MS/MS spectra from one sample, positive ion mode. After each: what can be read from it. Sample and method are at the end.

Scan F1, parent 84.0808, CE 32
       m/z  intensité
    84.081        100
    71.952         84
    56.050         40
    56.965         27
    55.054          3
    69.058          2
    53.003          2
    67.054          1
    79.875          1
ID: Ion formula C5H10N+; adduct and structure open. The spectrum may be mixed. Retention 5.9 min.

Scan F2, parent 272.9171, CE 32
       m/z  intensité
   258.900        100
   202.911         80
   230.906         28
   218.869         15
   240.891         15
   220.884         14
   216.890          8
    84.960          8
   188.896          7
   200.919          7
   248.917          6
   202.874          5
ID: Reads as inorganic or metal-containing ion. Retention 5.9 min.

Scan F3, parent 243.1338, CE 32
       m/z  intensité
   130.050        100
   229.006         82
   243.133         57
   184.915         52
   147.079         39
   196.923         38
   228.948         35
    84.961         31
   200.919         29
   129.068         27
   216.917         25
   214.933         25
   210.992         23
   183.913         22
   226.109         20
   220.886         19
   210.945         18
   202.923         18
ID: Ion formula probably C11H19N2O4+. Much of the strong signal is not assigned to this ion. The spectrum may be mixed. Retention 5.9 min.

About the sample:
Organism: Homo sapiens
Instrument: Thermo Q Exactive HF-X Orbitrap
Material: NIST SRM 1950 blood plasma
Run type: standard
This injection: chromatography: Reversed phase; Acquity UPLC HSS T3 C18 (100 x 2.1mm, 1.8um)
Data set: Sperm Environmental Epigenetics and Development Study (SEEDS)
